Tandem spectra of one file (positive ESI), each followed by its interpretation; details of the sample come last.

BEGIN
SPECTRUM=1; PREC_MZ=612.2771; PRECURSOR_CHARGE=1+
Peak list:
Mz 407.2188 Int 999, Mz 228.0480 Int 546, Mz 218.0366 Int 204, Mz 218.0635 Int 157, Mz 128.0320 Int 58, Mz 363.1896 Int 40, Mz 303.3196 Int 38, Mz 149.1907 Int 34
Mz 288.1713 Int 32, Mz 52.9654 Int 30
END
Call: Tentative formulas, best first: C31H43NNaO10+ 0.10. It comes off at 270 s.

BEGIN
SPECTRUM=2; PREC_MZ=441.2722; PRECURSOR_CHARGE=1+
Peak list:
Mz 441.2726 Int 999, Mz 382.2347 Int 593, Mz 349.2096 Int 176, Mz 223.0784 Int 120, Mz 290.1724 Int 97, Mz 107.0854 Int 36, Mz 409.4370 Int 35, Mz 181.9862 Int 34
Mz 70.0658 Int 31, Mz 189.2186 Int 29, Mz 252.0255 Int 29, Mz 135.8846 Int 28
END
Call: Small ions: 107.0854 C8H11+, 70.0658 C4H8N+. It comes off at 266 s.

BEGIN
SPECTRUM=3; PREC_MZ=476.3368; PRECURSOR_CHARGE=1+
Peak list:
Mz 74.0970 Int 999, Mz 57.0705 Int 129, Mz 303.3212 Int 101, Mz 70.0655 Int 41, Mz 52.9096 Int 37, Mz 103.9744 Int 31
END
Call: Tentative formulas, best first: C28H46NO5+ 0.76. If right, neutral C28H45NO5, [M+H]+. Assuming C28H46NO5+: assigned ions: 74.0970 C4H12N+, 70.0655 C4H8N+, 57.0705 C4H9+. It comes off at 276 s.

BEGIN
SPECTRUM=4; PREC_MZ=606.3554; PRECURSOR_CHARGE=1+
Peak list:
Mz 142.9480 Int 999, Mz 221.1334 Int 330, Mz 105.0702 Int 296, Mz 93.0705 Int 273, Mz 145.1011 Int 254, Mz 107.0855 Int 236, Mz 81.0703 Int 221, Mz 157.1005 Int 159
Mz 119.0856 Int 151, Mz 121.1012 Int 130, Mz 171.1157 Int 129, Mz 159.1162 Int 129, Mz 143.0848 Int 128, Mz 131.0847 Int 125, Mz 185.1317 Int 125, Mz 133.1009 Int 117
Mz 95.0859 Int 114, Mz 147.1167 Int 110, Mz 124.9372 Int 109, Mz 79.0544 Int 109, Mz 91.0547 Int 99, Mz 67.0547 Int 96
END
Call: Small ions: 147.1167 C11H15+, 145.1011 C11H13+, 133.1009 C10H13+, 121.1012 C9H13+, 119.0856 C9H11+, 107.0855 C8H11+, 105.0702 C8H9+, 95.0859 C7H11+, 93.0705 C7H9+, 91.0547 C7H7+, 81.0703 C6H9+, 79.0544 C6H7+, 67.0547 C5H7+. It comes off at 348 s.

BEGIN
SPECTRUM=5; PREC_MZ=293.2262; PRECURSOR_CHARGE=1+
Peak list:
Mz 293.2263 Int 999 precursor, Mz 145.1014 Int 187 C11H13+ (loss of C11H16), Mz 197.1321 Int 151 C15H17+ (loss of C7H12), Mz 95.0860 Int 126 C7H11+ (loss of C15H18), Mz 185.1320 Int 126 C14H17+ (loss of C8H12), Mz 224.1393 Int 123, Mz 157.1010 Int 111 C12H13+ (loss of C10H16), Mz 171.1168 Int 109 C13H15+ (loss of C9H14)
Mz 199.1489 Int 107 C15H19+ (loss of C7H10), Mz 183.1173 Int 106 C14H15+ (loss of C8H14), Mz 81.0705 Int 105 C6H9+, Mz 237.1627 Int 99, Mz 251.1788 Int 97, Mz 109.1013 Int 96 C8H13+ (loss of C14H16), Mz 159.1164 Int 94 C12H15+ (loss of C10H14), Mz 149.0231 Int 92
Mz 119.0858 Int 83 C9H11+ (loss of C13H18), Mz 223.1475 Int 81, Mz 93.0703 Int 80 C7H9+, Mz 209.1329 Int 79 C16H17+ (loss of C6H12), Mz 195.1153 Int 76, Mz 211.1481 Int 76 C16H19+ (loss of C6H10)
END
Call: Best ion formula, uncertain: C22H29+. It comes off at 345 s.

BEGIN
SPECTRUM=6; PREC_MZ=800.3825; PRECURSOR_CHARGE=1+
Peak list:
Mz 416.1526 Int 999 C16H27NNaO10+, Mz 303.0698 Int 418 C10H16NaO9+, Mz 800.3817 Int 322 precursor, Mz 414.1364 Int 232 C16H25NNaO10+, Mz 782.3660 Int 216, Mz 301.0549 Int 170, Mz 356.1322 Int 124 C14H23NNaO8+, Mz 70.0658 Int 115 C4H8N+
Mz 407.2198 Int 103 C24H32NaO4+, Mz 303.3156 Int 71, Mz 176.9663 Int 61 C4HO8+, Mz 344.2297 Int 57, Mz 397.0213 Int 55, Mz 135.0182 Int 53
END
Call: Ion C40H59NNaO14+, likely [M+Na]+ of C40H59NO14; structure open. It comes off at 280 s.

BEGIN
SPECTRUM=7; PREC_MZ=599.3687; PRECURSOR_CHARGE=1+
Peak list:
Mz 70.0657 Int 999 C4H8N+, Mz 182.1176 Int 488 C10H16NO2+, Mz 136.1123 Int 172 C9H14N+, Mz 251.1419 Int 124, Mz 119.0853 Int 118 C9H11+, Mz 159.1165 Int 111 C12H15+, Mz 145.1009 Int 106 C11H13+, Mz 105.0701 Int 96 C8H9+
Mz 209.1324 Int 78 C16H17+, Mz 84.0813 Int 74 C5H10N+, Mz 199.1468 Int 66, Mz 446.1339 Int 66, Mz 240.2166 Int 65, Mz 272.8204 Int 60, Mz 84.9730 Int 60, Mz 107.0857 Int 57 C8H11+
Mz 334.3558 Int 56, Mz 51.9392 Int 55, Mz 76.9439 Int 53, Mz 356.1377 Int 53
END
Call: Best ion formula, uncertain: C34H51N2O7+. It comes off at 259 s.

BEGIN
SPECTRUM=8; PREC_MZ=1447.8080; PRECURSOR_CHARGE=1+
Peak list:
Mz 1447.8062 Int 999 precursor, Mz 115.0868 Int 469 C5H11N2O+, Mz 226.1187 Int 413 C10H16N3O3+, Mz 136.0758 Int 318 C8H10NO+, Mz 1429.8025 Int 196 C72H109N12O18+ (loss of H2O), Mz 966.4604 Int 178, Mz 1419.8184 Int 159 C71H111N12O18+ (loss of CO), Mz 249.1595 Int 156 C14H21N2O2+
Mz 102.0553 Int 137 C4H8NO2+, Mz 1080.5442 Int 132, Mz 389.1822 Int 120, Mz 243.1126 Int 98 C14H15N2O2+, Mz 1430.7673 Int 87, Mz 645.4206 Int 86, Mz 198.1226 Int 85 C7H14N6O+•, Mz 141.1023 Int 82 C7H13N2O+
Mz 326.1500 Int 81 C18H20N3O3+, Mz 938.4640 Int 75, Mz 101.0713 Int 74 C4H9N2O+, Mz 264.1354 Int 72 C13H18N3O3+, Mz 949.4326 Int 68, Mz 620.3109 Int 67
END
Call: Tentatively SNA-60-367-14, CCCCCCCCCCCCCCCC(=O)NC(CCC(=O)O)C(=O)NC(CCCN)C(=O)NC1Cc2ccc(cc2)OC(=O)C(C(C)CC)NC(=O)C(Cc2ccc(O)cc2)NC(=O)C(CCC(N)=O)NC(=O)C2CCCN2C(=O)C(C)NC(=O)C(CCC(=O)O)NC(=O)C(C(C)O)NC1=O or a related isomer (C72H110N12O19, [M+H]+). Likely class: Peptidomimetics. It comes off at 315 s.
Possible structures for C72H110N12O19 [M+H]+ (probability): 33% SNA-60-367-14, CCCCCCCCCCCCCCCC(=O)NC(CCC(=O)O)C(=O)NC(CCCN)C(=O)NC1Cc2ccc(cc2)OC(=O)C(C(C)CC)NC(=O)C(Cc2ccc(O)cc2)NC(=O)C(CCC(N)=O)NC(=O)C2CCCN2C(=O)C(C)NC(=O)C(CCC(=O)O)NC(=O)C(C(C)O)NC1=O | 6% CCC(C)C1NC(=O)C(Cc2ccc(O)cc2)NC(=O)C(CCC(N)=O)NC(=O)C2CCCN2C(=O)C(C)NC(=O)C(CCC(=O)O)NC(=O)C(C(C)O)NC(=O)C(NC(=O)C(CCCN)NC(=O)C(CCC(=O)O)NC(=O)CCCCCCCCCCCCC(C)C)Cc2ccc(cc2)OC1=O (in silico) | 61% not listed

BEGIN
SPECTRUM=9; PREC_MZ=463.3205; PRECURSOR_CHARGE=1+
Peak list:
Mz 95.0860 Int 999 C7H11+, Mz 145.1012 Int 804 C11H13+, Mz 93.0704 Int 735 C7H9+, Mz 81.0704 Int 676 C6H9+, Mz 107.0859 Int 638 C8H11+, Mz 185.1325 Int 609 C14H17+, Mz 159.1169 Int 576 C12H15+, Mz 133.1013 Int 573 C10H13+
Mz 171.1169 Int 551 C13H15+, Mz 121.1014 Int 537 C9H13+, Mz 183.1169 Int 532 C14H15+, Mz 119.0858 Int 531 C9H11+, Mz 105.0702 Int 511 C8H9+, Mz 307.2416 Int 508 C23H31+ (loss of C8H12O3), Mz 197.1325 Int 455 C15H17+, Mz 147.1168 Int 433 C11H15+
Mz 463.3200 Int 430 precursor, Mz 67.0549 Int 420 C5H7+, Mz 113.0600 Int 416 C6H9O2+, Mz 173.1326 Int 381 C13H17+, Mz 131.0856 Int 381 C10H11+, Mz 109.1015 Int 380 C8H13+
END
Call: Best ion formula, uncertain: C31H43O3+. It comes off at 341 s.

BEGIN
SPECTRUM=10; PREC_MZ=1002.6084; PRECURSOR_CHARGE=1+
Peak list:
Mz 1002.6088 Int 999 precursor, Mz 391.2683 Int 198, Mz 700.4569 Int 143, Mz 481.2616 Int 142, Mz 320.2299 Int 120 C13H30N5O4+, Mz 903.5417 Int 101 C44H76N6NaO12+ (loss of C5H9NO), Mz 594.3456 Int 93, Mz 772.4395 Int 80
Mz 463.2502 Int 79, Mz 790.4506 Int 78 C41H64N3O12+, Mz 629.4220 Int 61, Mz 693.4100 Int 49, Mz 530.3566 Int 47, Mz 365.2513 Int 44 C14H33N6O5+, Mz 181.2350 Int 42, Mz 366.2330 Int 39
Mz 332.1858 Int 39, Mz 141.0265 Int 38 C3H6N2NaO3+, Mz 674.4409 Int 38, Mz 319.2467 Int 37, Mz 682.6414 Int 37, Mz 383.2586 Int 35 C25H35O3+
END
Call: Tentatively CC(C)CCCCCCC1CC(=O)NC(CCC(=O)O)C(=O)NC(CC(C)C)C(=O)NC(CC(C)C)C(=O)NC(C(C)C)C(=O)NC(CC(=O)O)C(=O)NC(CC(C)C)C(=O)NC(C(C)C)C(=O)O1 or a related isomer (C49H85N7O13, [M+Na]+). Likely class: Peptidomimetics. A better scan would help confirm this. It comes off at 364 s.

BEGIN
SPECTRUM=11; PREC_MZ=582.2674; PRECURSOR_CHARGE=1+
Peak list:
Mz 407.2192 Int 999 C24H32NaO4+ (loss of C6H9NO5), Mz 198.0375 Int 391 C6H9NNaO5+, Mz 218.0259 Int 183, Mz 363.1932 Int 61 C22H28NaO3+, Mz 70.0658 Int 60 C4H8N+, Mz 217.9993 Int 51, Mz 303.3241 Int 38, Mz 182.1175 Int 36
Mz 213.0882 Int 26, Mz 552.5410 Int 22
END
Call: Ion C30H41NNaO9+, likely [M+Na]+ of C30H41NO9; structure open. It comes off at 277 s.
Possible structures for C30H41NO9 [M+Na]+ (probability): 19% CC1CCCC=CC=CC(O)CC(O)CC=CC=CC(OC(=O)CCC(=O)NCC(=O)O)CC=CC=CC(=O)O1 (in silico) | 81% not listed

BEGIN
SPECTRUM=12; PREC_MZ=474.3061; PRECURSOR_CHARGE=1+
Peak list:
Mz 74.0970 Int 999 C4H12N+, Mz 218.1565 Int 711, Mz 57.0705 Int 130 C4H9+, Mz 303.3363 Int 87, Mz 378.2856 Int 68 C19H40NO6+ (loss of C5H4O2), Mz 457.9732 Int 62, Mz 154.9965 Int 62
END
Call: Best ion formula, uncertain: C24H44NO8+. This ion alone may not settle the call. It comes off at 326 s.

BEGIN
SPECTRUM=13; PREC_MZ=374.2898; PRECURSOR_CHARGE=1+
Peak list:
Mz 120.0658 Int 999 C4H10NO3+, Mz 74.0970 Int 930 C4H12N+, Mz 74.0607 Int 468 C3H8NO+, Mz 102.0553 Int 372 C4H8NO2+, Mz 218.1122 Int 352, Mz 218.0851 Int 194, Mz 56.0503 Int 110 C3H6N+, Mz 57.0707 Int 97 C4H9+
Mz 303.3170 Int 61, Mz 83.0863 Int 51 C6H11+, Mz 338.2633 Int 45, Mz 128.8780 Int 43, Mz 166.1414 Int 42
END
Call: Ion C20H40NO5+, likely [M+H]+ of C20H39NO5; structure open. Likely class: Carboxylic acids and derivatives. It comes off at 306 s.

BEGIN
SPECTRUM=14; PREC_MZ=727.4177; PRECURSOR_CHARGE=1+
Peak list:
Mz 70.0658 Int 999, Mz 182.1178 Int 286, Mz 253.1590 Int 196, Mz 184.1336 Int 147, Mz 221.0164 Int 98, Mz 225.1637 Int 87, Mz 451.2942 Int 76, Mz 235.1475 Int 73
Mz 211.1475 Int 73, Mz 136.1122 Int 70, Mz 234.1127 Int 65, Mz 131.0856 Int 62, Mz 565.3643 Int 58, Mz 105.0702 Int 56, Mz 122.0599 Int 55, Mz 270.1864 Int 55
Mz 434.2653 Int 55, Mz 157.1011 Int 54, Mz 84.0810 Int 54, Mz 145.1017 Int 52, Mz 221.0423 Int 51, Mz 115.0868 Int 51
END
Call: Small ions: 157.1011 C12H13+, 145.1017 C11H13+, 136.1122 C9H14N+, 131.0856 C10H11+, 122.0599 C7H8NO+, 115.0868 C5H11N2O+, 105.0702 C8H9+, 84.0810 C5H10N+, 70.0658 C4H8N+. Commonly read as 70.0658 (proline immonium), though other structures fit. It comes off at 278 s.

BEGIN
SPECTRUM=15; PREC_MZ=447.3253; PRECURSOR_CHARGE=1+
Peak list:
Mz 447.3252 Int 999 precursor, Mz 145.1012 Int 757 C11H13+, Mz 93.0704 Int 701 C7H9+, Mz 95.0859 Int 670 C7H11+, Mz 107.0858 Int 585 C8H11+, Mz 81.0704 Int 525 C6H9+, Mz 133.1012 Int 501 C10H13+, Mz 121.1013 Int 463 C9H13+
Mz 159.1168 Int 450 C12H15+, Mz 105.0702 Int 447 C8H9+, Mz 147.1169 Int 425 C11H15+, Mz 185.1325 Int 399 C14H17+, Mz 119.0858 Int 394 C9H11+, Mz 131.0857 Int 340 C10H11+, Mz 109.1015 Int 330 C8H13+, Mz 135.1168 Int 318 C10H15+
Mz 199.1480 Int 311 C15H19+, Mz 67.0548 Int 298 C5H7+, Mz 197.1327 Int 284 C15H17+, Mz 171.1168 Int 270 C13H15+, Mz 173.1326 Int 266 C13H17+, Mz 183.1165 Int 266 C14H15+
END
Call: Best ion formula, uncertain: C29H44NaO2+. This ion alone may not settle the call. It comes off at 376 s.

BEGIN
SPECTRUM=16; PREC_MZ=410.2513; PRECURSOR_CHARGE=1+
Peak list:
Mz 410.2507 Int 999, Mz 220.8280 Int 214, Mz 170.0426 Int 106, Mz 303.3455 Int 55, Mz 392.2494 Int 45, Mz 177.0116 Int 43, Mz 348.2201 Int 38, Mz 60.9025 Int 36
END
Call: Ion formula C20H37NNaO6+; adduct and structure open. A better scan would help confirm this. It comes off at 325 s.

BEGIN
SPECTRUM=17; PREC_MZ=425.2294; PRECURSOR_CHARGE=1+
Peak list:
Mz 425.2293 Int 999 precursor, Mz 259.0944 Int 171 C13H16NaO4+ (loss of C11H18O), Mz 117.9008 Int 54, Mz 56.9686 Int 49, Mz 154.8418 Int 48, Mz 66.0455 Int 45
END
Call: Best ion formula, uncertain: C24H34NaO5+. It comes off at 310 s.

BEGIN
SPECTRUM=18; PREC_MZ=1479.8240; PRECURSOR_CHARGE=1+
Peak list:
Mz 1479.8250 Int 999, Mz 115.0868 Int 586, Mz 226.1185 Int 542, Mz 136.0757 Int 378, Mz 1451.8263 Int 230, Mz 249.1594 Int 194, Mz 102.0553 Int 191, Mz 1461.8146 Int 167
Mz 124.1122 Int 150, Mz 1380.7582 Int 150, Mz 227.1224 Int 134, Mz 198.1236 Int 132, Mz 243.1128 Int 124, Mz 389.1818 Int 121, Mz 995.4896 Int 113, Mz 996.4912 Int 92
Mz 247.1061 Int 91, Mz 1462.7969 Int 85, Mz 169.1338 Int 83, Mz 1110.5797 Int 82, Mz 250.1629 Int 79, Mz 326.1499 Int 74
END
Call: Tentatively CCCCCCCCCCCCCCC(O)CC(=O)NC(CCC(=O)O)C(=O)NC(CCCN)C(=O)NC1Cc2ccc(cc2)OC(=O)C(C(C)CC)NC(=O)C(Cc2ccc(O)cc2)NC(=O)C(CCC(N)=O)NC(=O)C2CCCN2C(=O)C(C)NC(=O)C(CCC(=O)O)NC(=O)C(C(C)O)NC1=O or a related isomer (C73H112N12O20, [M+H]+). Likely class: Peptidomimetics. What was isolated is the M+2 isotope of that ion. It comes off at 295 s.

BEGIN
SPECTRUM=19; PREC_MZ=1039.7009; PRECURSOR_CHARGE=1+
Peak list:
Mz 86.0969 Int 999 C5H12N+, Mz 227.1757 Int 232 C12H23N2O2+, Mz 199.1807 Int 216 C11H23N2O+, Mz 201.1231 Int 185 C9H17N2O3+, Mz 84.0448 Int 176 C4H6NO+, Mz 72.0814 Int 137 C4H10N+, Mz 310.2023 Int 137, Mz 102.0551 Int 126 C4H8NO2+
Mz 441.2813 Int 121, Mz 685.4424 Int 115 C39H61N2O8+, Mz 328.2130 Int 102, Mz 554.3691 Int 92, Mz 423.2803 Int 91 C30H35N2+, Mz 1021.5950 Int 88, Mz 185.1644 Int 79 C10H21N2O+, Mz 229.1181 Int 78 C10H17N2O4+
Mz 342.2000 Int 65, Mz 213.1601 Int 55 C11H21N2O2+, Mz 183.1131 Int 51 C9H15N2O2+, Mz 181.1585 Int 47 C12H21O+, Mz 130.0499 Int 47 C5H8NO3+, Mz 170.1167 Int 46
END
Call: Surfactin B, CC(C)CCCCCCCCC1CC(=O)NC(CCC(=O)O)C(=O)NC(CC(C)C)C(=O)NC(CC(C)C)C(=O)NC(C(C)C)C(=O)NC(CC(=O)O)C(=O)NC(CC(C)C)C(=O)NC(CC(C)C)C(=O)O1 or a close isomer (C52H91N7O13, [M+NH4]+). Likely class: Peptidomimetics. A better scan would help confirm this. It comes off at 364 s.
Possible structures for C52H91N7O13 [M+NH4]+ (probability): 16% Surfactin B, CC(C)CCCCCCCCC1CC(=O)NC(CCC(=O)O)C(=O)NC(CC(C)C)C(=O)NC(CC(C)C)C(=O)NC(C(C)C)C(=O)NC(CC(=O)O)C(=O)NC(CC(C)C)C(=O)NC(CC(C)C)C(=O)O1 | 8% Surfactin, CCCCCCCCCCCC1CC(=O)NC(CCC(=O)O)C(=O)NC(CC(C)C)C(=O)NC(CC(C)C)C(=O)NC(C(C)C)C(=O)NC(CC(=O)O)C(=O)NC(CC(C)C)C(=O)NC(CC(C)C)C(=O)O1 | 6% CCC(C)C1NC(=O)C(CC(C)C)NC(=O)C(CC(=O)O)NC(=O)C(C(C)C)NC(=O)C(CC(C)C)NC(=O)C(CC(C)C)NC(=O)C(CCC(=O)O)NC(=O)CC(CCCCCCCCC(C)C)OC1=O | 3% CCC(C)CCCCCCCC1CC(=O)NC(CCC(=O)O)C(=O)NC(CC(C)C)C(=O)NC(CC(C)C)C(=O)NC(C(C)C)C(=O)NC(CC(=O)O)C(=O)NC(CC(C)C)C(=O)NC(CC(C)C)C(=O)O1 | 67% not listed

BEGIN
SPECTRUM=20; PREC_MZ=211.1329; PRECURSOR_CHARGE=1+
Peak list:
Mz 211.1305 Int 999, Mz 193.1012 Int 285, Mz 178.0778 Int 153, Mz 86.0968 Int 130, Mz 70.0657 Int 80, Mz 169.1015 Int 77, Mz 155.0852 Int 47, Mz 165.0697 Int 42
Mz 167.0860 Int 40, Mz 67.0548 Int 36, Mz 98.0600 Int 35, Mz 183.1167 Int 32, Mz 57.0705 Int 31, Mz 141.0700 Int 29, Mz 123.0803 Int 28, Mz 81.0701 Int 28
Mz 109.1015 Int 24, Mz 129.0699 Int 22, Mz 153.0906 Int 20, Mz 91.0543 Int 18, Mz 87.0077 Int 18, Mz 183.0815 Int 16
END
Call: Small ions: 123.0803 C8H11O+, 109.1015 C8H13+, 91.0543 C7H7+, 87.0077 C3H3O3+, 86.0968 C5H12N+, 81.0701 C6H9+, 67.0548 C5H7+, 57.0705 C4H9+. Commonly read as 86.0968 (leucine or isoleucine immonium), though other structures fit. It comes off at 292 s.

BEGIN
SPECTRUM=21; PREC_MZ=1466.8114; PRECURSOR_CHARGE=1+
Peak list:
Mz 1466.8112 Int 999, Mz 115.0868 Int 513 C5H11N2O+, Mz 226.1185 Int 408 C10H16N3O3+, Mz 136.0758 Int 281 C8H10NO+, Mz 1448.8043 Int 215 C71H110N13O19+ (loss of H2O), Mz 102.0552 Int 174 C4H8NO2+, Mz 227.1219 Int 149, Mz 1438.8107 Int 144
Mz 249.1594 Int 132 C14H21N2O2+, Mz 116.0901 Int 107, Mz 968.4620 Int 107, Mz 1449.7815 Int 91, Mz 141.1020 Int 81 C7H13N2O+, Mz 243.1125 Int 80 C14H15N2O2+, Mz 198.1235 Int 80 C9H16N3O2+, Mz 101.0713 Int 78 C4H9N2O+
Mz 1082.5415 Int 76, Mz 137.0797 Int 75, Mz 969.4649 Int 71, Mz 967.4591 Int 70, Mz 389.1835 Int 69, Mz 247.1054 Int 66 C9H11N8O+
END
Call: Best ion formula, uncertain: C71H112N13O20+. This ion alone may not settle the call. It comes off at 298 s.

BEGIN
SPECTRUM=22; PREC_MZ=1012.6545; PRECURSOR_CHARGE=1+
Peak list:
Mz 86.0970 Int 999 C5H12N+, Mz 328.2146 Int 710 C18H26N5O+, Mz 441.2973 Int 503, Mz 102.0554 Int 340 C4H8NO2+, Mz 227.1754 Int 332 C12H23N2O2+, Mz 217.8979 Int 315, Mz 199.1800 Int 255 C11H23N2O+, Mz 198.1863 Int 181 C12H24NO+
Mz 554.3779 Int 178, Mz 300.2175 Int 176 C16H30NO4+, Mz 217.9251 Int 145, Mz 201.1229 Int 139 C9H17N2O3+, Mz 84.0448 Int 124 C4H6NO+, Mz 72.0813 Int 118 C4H10N+, Mz 303.3170 Int 91, Mz 229.1182 Int 85 C10H17N2O4+
Mz 185.1655 Int 71 C10H21N2O+, Mz 245.1865 Int 57 C12H25N2O3+, Mz 181.1580 Int 50, Mz 213.1597 Int 49 C11H21N2O2+, Mz 685.4467 Int 45, Mz 408.8242 Int 40
END
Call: Ion C50H90N7O14+, likely [M+H]+ of C50H89N7O14; structure open. It comes off at 351 s.
Possible structures for C50H89N7O14 [M+H]+ (probability): 19% CCCCCCCCCC(O)CC(=O)NC(CCC(=O)O)C(=O)NC(CC(C)C)C(=O)NC(CC(C)C)C(=O)NC(C(=O)NC(CC(=O)O)C(=O)NC(CC(C)C)C(=O)NC(CC(C)C)C(=O)O)C(C)C (in silico) | 81% not listed

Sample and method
The study covers: Botrytis cinerea, Bacillus subtilis
Instrument: Q Exactive HF
Preparation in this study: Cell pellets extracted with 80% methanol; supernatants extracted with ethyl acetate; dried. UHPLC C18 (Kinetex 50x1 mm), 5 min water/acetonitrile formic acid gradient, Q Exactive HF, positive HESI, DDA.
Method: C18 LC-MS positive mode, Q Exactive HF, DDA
Study: Botrytis-Bacillus - Interaction
MassIVE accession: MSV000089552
